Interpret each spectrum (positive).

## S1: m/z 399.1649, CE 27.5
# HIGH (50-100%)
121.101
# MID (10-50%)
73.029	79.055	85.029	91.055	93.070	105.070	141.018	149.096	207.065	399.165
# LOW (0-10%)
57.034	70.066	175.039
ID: Ion formula probably C19H27O9+. Confidence 0.76.
Peaks: 399.165: precursor; 207.065: C11H11O4+ (loss of C8H16O5); 175.039: C10H7O3+; 149.096: C10H13O+; 141.018: C6H5O4+; 121.101: C9H13+; 105.070: C8H9+; 93.070: C7H9+; 91.055: C7H7+; 85.029: C4H5O2+; 79.055: C6H7+; 73.029: C3H5O2+; 57.034: C3H5O+

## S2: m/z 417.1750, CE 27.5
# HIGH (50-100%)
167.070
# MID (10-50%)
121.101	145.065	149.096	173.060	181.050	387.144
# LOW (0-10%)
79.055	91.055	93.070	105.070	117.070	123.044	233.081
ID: Likely formula C19H28O10 ([M+H]+, ion C19H29O10+). Confidence 0.85.
Peaks: 181.050: C9H9O4+; 173.060: C11H9O2+; 167.070: C9H11O3+; 149.096: C10H13O+; 145.065: C10H9O+; 123.044: C7H7O2+; 121.101: C9H13+; 117.070: C9H9+; 105.070: C8H9+; 93.070: C7H9+; 91.055: C7H7+; 79.055: C6H7+

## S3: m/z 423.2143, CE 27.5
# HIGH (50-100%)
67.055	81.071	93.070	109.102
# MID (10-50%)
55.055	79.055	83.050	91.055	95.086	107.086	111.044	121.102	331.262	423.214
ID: Small ions: 121.102 C9H13+, 111.044 C6H7O2+, 109.102 C8H13+, 107.086 C8H11+, 93.070 C7H9+. Formula: undetermined. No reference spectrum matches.

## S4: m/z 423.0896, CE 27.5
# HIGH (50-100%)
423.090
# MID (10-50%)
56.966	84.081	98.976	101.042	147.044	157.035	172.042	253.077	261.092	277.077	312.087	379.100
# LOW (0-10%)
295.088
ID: Precursor loses CO2 to 379.100. Formula: undetermined. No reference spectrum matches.

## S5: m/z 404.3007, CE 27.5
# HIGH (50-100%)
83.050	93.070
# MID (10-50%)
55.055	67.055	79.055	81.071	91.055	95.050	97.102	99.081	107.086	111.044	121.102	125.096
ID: Ion formula probably C21H42NO6+. Confidence 0.82.
Peaks: 125.096: C8H13O+; 121.102: C9H13+; 111.044: C6H7O2+; 107.086: C8H11+; 99.081: C6H11O+; 97.102: C7H13+; 95.050: C6H7O+; 93.070: C7H9+; 91.055: C7H7+; 83.050: C5H7O+; 81.071: C6H9+; 79.055: C6H7+; 67.055: C5H7+; 55.055: C4H7+

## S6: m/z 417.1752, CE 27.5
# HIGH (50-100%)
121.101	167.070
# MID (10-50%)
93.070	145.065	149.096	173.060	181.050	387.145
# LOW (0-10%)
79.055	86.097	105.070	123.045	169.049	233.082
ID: Likely formula C19H28O10 ([M+H]+, ion C19H29O10+). Confidence 0.85.
Peaks: 181.050: C9H9O4+; 173.060: C11H9O2+; 169.049: C8H9O4+; 167.070: C9H11O3+; 149.096: C10H13O+; 145.065: C10H9O+; 123.045: C7H7O2+; 121.101: C9H13+; 105.070: C8H9+; 93.070: C7H9+; 79.055: C6H7+

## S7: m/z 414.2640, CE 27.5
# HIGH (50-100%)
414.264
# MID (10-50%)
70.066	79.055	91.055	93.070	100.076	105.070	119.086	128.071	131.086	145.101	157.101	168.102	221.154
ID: Likely formula C25H35NO4 ([M+H]+, ion C25H36NO4+). Confidence 0.75.
Peaks: 414.264: precursor; 221.154: C14H21O2+ (loss of C11H15NO2); 168.102: C9H14NO2+; 157.101: C12H13+; 145.101: C11H13+; 131.086: C10H11+; 128.071: C6H10NO2+; 119.086: C9H11+; 105.070: C8H9+; 100.076: C5H10NO+; 93.070: C7H9+; 91.055: C7H7+; 79.055: C6H7+; 70.066: C4H8N+

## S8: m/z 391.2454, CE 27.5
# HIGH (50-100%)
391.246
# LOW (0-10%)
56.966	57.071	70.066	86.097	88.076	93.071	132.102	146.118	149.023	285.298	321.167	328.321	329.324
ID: Small ions: 146.118 C7H16NO2+, 132.102 C6H14NO2+, 88.076 C4H10NO+. Formula: undetermined. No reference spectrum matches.

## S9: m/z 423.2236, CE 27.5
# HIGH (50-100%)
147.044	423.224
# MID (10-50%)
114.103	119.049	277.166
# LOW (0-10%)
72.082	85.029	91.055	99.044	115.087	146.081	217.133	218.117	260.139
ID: Likely formula C20H30N4O6 ([M+H]+, ion C20H31N4O6+). Confidence 0.88.
Peaks: 423.224: precursor; 277.166: C14H21N4O2+ (loss of C6H10O4); 260.139: C14H18N3O2+ (loss of C6H13NO4); 218.117: C13H16NO2+; 217.133: C13H17N2O+; 147.044: C9H7O2+; 119.049: C8H7O+; 115.087: C5H11N2O+; 114.103: C5H12N3+; 85.029: C4H5O2+; 72.082: C4H10N+

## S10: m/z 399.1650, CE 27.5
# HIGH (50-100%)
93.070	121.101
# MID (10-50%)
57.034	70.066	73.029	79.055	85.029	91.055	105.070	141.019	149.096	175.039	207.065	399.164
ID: Small ions: 149.096 C10H13O+, 141.019 C6H5O4+, 121.101 C9H13+, 105.070 C8H9+, 93.070 C7H9+, 91.055 C7H7+. Commonly read as 91.055 (benzyl or tropylium), though other structures fit. Formula: undetermined. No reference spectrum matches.

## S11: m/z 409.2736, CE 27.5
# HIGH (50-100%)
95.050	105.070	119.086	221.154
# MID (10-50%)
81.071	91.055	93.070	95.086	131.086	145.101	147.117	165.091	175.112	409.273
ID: Likely formula C27H36O3 ([M+H]+, ion C27H37O3+). Confidence 0.80.
Candidates for C27H36O3 [M+H]+, with the chance of each: 0.23 Apo-10'-violaxanthal, CC(C=CC=O)=CC=CC=C(C)C=CC=C(C)C=CC12OC1(C)CC(O)CC2(C)C; 0.05 CC(C=CC=O)=CC=CC=C(C)C=CC=C(C)C1C=C2C(C)(C)CC(O)CC2(C)O1 (in silico); 0.03 CC(=O)CCCC(C)(C)C(=O)C=CC(C)=CC=CC(C)=CC=CC=C(C)C=CC=O; 0.69 none of these
Peaks: 409.273: precursor; 221.154: C14H21O2+ (loss of C13H16O); 175.112: C12H15O+; 165.091: C10H13O2+; 147.117: C11H15+; 145.101: C11H13+; 131.086: C10H11+; 119.086: C9H11+; 105.070: C8H9+; 95.086: C7H11+; 95.050: C6H7O+; 93.070: C7H9+; 91.055: C7H7+; 81.071: C6H9+

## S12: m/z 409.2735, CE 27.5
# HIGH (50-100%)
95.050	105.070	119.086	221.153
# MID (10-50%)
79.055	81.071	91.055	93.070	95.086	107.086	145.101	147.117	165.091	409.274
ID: Likely formula C27H36O3 ([M+H]+, ion C27H37O3+). Confidence 0.80.
Candidates for C27H36O3 [M+H]+, with the chance of each: 0.23 Apo-10'-violaxanthal, CC(C=CC=O)=CC=CC=C(C)C=CC=C(C)C=CC12OC1(C)CC(O)CC2(C)C; 0.05 CC(C=CC=O)=CC=CC=C(C)C=CC=C(C)C1C=C2C(C)(C)CC(O)CC2(C)O1 (in silico); 0.03 CC(=O)CCCC(C)(C)C(=O)C=CC(C)=CC=CC(C)=CC=CC=C(C)C=CC=O; 0.69 none of these
Peaks: 409.274: precursor; 221.153: C14H21O2+ (loss of C13H16O); 165.091: C10H13O2+; 147.117: C11H15+; 145.101: C11H13+; 119.086: C9H11+; 107.086: C8H11+; 105.070: C8H9+; 95.086: C7H11+; 95.050: C6H7O+; 93.070: C7H9+; 91.055: C7H7+; 81.071: C6H9+; 79.055: C6H7+

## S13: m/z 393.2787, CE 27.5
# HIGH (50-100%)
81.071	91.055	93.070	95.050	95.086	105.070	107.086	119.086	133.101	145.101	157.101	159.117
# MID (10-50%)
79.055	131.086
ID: Likely formula C27H36O2 ([M+H]+, ion C27H37O2+). Class: Prenol lipids. Confidence 0.75.
Candidates for C27H36O2 [M+H]+, with the chance of each: 0.37 3-hydroxy-10'-apo-alpha-carotenal, CC(C=CC=O)=CC=CC=C(C)C=CC=C(C)C=CC1C(C)=CC(O)CC1(C)C; 0.63 none of these
Peaks: 159.117: C12H15+; 157.101: C12H13+; 145.101: C11H13+; 133.101: C10H13+; 131.086: C10H11+; 119.086: C9H11+; 107.086: C8H11+; 105.070: C8H9+; 95.086: C7H11+; 95.050: C6H7O+; 93.070: C7H9+; 91.055: C7H7+; 81.071: C6H9+; 79.055: C6H7+

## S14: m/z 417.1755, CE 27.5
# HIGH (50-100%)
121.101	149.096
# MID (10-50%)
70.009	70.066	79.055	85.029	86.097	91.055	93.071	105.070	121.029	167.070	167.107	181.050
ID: Precursor loses C12H20O10 to 93.071. Small ions: 149.096 C10H13O+, 121.101 C9H13+, 105.070 C8H9+, 91.055 C7H7+. Commonly read as 91.055 (benzyl or tropylium), though other structures fit. Formula: undetermined. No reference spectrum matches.

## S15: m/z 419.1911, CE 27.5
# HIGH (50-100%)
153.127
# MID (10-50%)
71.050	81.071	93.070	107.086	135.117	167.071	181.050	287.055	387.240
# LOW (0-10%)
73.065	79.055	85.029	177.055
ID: Likely formula C19H30O10 ([M+H]+, ion C19H31O10+). Confidence 0.79.
Peaks: 181.050: C9H9O4+; 177.055: C10H9O3+; 167.071: C9H11O3+; 153.127: C10H17O+; 135.117: C10H15+; 107.086: C8H11+; 93.070: C7H9+; 85.029: C4H5O2+; 81.071: C6H9+; 79.055: C6H7+; 73.065: C4H9O+; 71.050: C4H7O+

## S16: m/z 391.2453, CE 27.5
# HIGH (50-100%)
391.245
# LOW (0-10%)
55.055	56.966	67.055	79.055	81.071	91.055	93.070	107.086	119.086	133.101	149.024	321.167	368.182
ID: Likely formula C21H36O5 ([M+Na]+, ion C21H36NaO5+). Confidence 0.72.
Peaks: 391.245: precursor; 321.167: C16H26NaO5+ (loss of C5H10); 149.024: C8H5O3+; 133.101: C10H13+; 119.086: C9H11+; 107.086: C8H11+; 93.070: C7H9+; 91.055: C7H7+; 81.071: C6H9+; 79.055: C6H7+; 67.055: C5H7+; 55.055: C4H7+

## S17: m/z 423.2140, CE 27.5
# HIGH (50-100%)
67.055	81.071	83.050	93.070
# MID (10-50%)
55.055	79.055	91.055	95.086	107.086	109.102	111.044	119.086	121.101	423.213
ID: Small ions: 121.101 C9H13+, 119.086 C9H11+, 111.044 C6H7O2+, 109.102 C8H13+, 107.086 C8H11+, 93.070 C7H9+, 91.055 C7H7+. Commonly read as 91.055 (benzyl or tropylium), though other structures fit. Formula: undetermined. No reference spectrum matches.

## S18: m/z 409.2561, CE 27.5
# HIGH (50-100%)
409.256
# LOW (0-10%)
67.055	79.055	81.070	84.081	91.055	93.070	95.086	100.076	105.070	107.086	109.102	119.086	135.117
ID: Small ions: 135.117 C10H15+, 119.086 C9H11+, 109.102 C8H13+, 107.086 C8H11+, 105.070 C8H9+, 95.086 C7H11+, 93.070 C7H9+, 91.055 C7H7+, 84.081 C5H10N+, 81.070 C6H9+, 79.055 C6H7+. Commonly read as 91.055 (benzyl or tropylium), 84.081 (lysine or pipecolate immonium), though other structures fit. Formula: undetermined. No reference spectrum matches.

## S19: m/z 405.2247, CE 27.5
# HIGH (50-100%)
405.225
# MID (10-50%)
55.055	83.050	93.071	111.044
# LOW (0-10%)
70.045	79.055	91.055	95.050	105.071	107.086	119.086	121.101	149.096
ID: Ion formula probably C21H34NaO6+. Confidence 0.51.
Peaks: 405.225: precursor; 149.096: C10H13O+; 121.101: C9H13+; 119.086: C9H11+; 111.044: C6H7O2+; 107.086: C8H11+; 105.071: C8H9+; 95.050: C6H7O+; 93.071: C7H9+; 91.055: C7H7+; 83.050: C5H7O+; 79.055: C6H7+; 55.055: C4H7+

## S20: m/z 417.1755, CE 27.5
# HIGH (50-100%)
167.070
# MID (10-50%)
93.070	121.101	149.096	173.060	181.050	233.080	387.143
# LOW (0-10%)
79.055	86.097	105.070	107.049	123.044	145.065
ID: Likely formula C19H28O10 ([M+H]+, ion C19H29O10+). Confidence 0.85.
Peaks: 181.050: C9H9O4+; 173.060: C11H9O2+; 167.070: C9H11O3+; 149.096: C10H13O+; 145.065: C10H9O+; 123.044: C7H7O2+; 121.101: C9H13+; 107.049: C7H7O+; 105.070: C8H9+; 93.070: C7H9+; 79.055: C6H7+

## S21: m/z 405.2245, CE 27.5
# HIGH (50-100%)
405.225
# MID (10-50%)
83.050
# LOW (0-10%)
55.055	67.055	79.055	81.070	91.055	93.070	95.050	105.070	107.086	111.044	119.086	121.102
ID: Ion formula probably C21H34NaO6+. Confidence 0.51.
Peaks: 405.225: precursor; 121.102: C9H13+; 119.086: C9H11+; 111.044: C6H7O2+; 107.086: C8H11+; 105.070: C8H9+; 95.050: C6H7O+; 93.070: C7H9+; 91.055: C7H7+; 83.050: C5H7O+; 81.070: C6H9+; 79.055: C6H7+; 67.055: C5H7+; 55.055: C4H7+

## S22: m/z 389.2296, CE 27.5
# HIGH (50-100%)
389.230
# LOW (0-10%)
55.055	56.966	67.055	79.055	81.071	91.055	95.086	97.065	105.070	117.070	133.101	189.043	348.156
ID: Ion formula probably C21H34NaO5+. The call may need more than this one scan. Confidence 0.52.
Peaks: 389.230: precursor; 133.101: C10H13+; 117.070: C9H9+; 105.070: C8H9+; 97.065: C6H9O+; 95.086: C7H11+; 91.055: C7H7+; 81.071: C6H9+; 79.055: C6H7+; 67.055: C5H7+; 55.055: C4H7+

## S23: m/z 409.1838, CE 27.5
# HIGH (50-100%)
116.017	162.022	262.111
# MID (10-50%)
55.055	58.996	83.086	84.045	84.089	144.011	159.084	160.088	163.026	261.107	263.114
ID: Small ions: 160.088 C9H10N3+. Formula: undetermined. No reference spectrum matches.

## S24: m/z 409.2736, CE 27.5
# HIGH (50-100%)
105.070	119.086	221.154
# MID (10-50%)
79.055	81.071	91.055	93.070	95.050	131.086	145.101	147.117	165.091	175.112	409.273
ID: Likely formula C27H36O3 ([M+H]+, ion C27H37O3+). Confidence 0.80.
Candidates for C27H36O3 [M+H]+, with the chance of each: 0.23 Apo-10'-violaxanthal, CC(C=CC=O)=CC=CC=C(C)C=CC=C(C)C=CC12OC1(C)CC(O)CC2(C)C; 0.05 CC(C=CC=O)=CC=CC=C(C)C=CC=C(C)C1C=C2C(C)(C)CC(O)CC2(C)O1 (in silico); 0.03 CC(=O)CCCC(C)(C)C(=O)C=CC(C)=CC=CC(C)=CC=CC=C(C)C=CC=O; 0.69 none of these
Peaks: 409.273: precursor; 221.154: C14H21O2+ (loss of C13H16O); 175.112: C12H15O+; 165.091: C10H13O2+; 147.117: C11H15+; 145.101: C11H13+; 131.086: C10H11+; 119.086: C9H11+; 105.070: C8H9+; 95.050: C6H7O+; 93.070: C7H9+; 91.055: C7H7+; 81.071: C6H9+; 79.055: C6H7+

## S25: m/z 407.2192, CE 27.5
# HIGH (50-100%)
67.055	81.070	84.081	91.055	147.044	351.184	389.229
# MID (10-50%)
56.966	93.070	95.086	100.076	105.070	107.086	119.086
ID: Small ions: 119.086 C9H11+, 107.086 C8H11+, 105.070 C8H9+, 100.076 C5H10NO+, 95.086 C7H11+, 93.070 C7H9+, 91.055 C7H7+, 84.081 C5H10N+. Commonly read as 91.055 (benzyl or tropylium), 84.081 (lysine or pipecolate immonium), though other structures fit. Formula: undetermined. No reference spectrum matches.

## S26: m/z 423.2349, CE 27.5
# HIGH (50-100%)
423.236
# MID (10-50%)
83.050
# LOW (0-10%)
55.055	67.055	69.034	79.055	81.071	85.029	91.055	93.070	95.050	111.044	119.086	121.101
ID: Ion formula probably C21H36NaO7+. Confidence 0.51.
Peaks: 423.236: precursor; 121.101: C9H13+; 119.086: C9H11+; 111.044: C6H7O2+; 95.050: C6H7O+; 93.070: C7H9+; 91.055: C7H7+; 85.029: C4H5O2+; 83.050: C5H7O+; 81.071: C6H9+; 79.055: C6H7+; 69.034: C4H5O+; 67.055: C5H7+; 55.055: C4H7+

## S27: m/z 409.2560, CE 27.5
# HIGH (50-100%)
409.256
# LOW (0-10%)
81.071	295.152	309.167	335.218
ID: Ion formula probably C21H38NaO6+. Confidence 0.82.
Peaks: 409.256: precursor; 309.167: C15H26NaO5+ (loss of C6H12O); 295.152: C14H24NaO5+ (loss of C7H14O); 81.071: C6H9+

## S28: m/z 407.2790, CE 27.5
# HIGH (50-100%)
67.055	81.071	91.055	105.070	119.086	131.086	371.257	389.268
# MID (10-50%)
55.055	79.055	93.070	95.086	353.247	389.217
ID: Likely formula C24H38O5 ([M+H]+, ion C24H39O5+). Confidence 0.75.
Peaks: 389.268: C24H37O4+ (loss of H2O); 371.257: C24H35O3+ (loss of 2 H2O); 353.247: C24H33O2+ (loss of 3 H2O); 131.086: C10H11+; 119.086: C9H11+; 105.070: C8H9+; 95.086: C7H11+; 93.070: C7H9+; 91.055: C7H7+; 81.071: C6H9+; 79.055: C6H7+; 67.055: C5H7+; 55.055: C4H7+

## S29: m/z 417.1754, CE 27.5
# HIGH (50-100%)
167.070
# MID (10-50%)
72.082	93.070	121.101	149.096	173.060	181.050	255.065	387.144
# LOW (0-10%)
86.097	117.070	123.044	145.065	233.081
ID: Likely formula C19H28O10 ([M+H]+, ion C19H29O10+). Confidence 0.85.
Peaks: 181.050: C9H9O4+; 173.060: C11H9O2+; 167.070: C9H11O3+; 149.096: C10H13O+; 145.065: C10H9O+; 123.044: C7H7O2+; 121.101: C9H13+; 117.070: C9H9+; 93.070: C7H9+

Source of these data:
Study organism: Albizia julibrissin
Acquired on: Q Exactive
Title: Reference metabolome of Albizia julibrissin, several tissues, redundant spectra removed
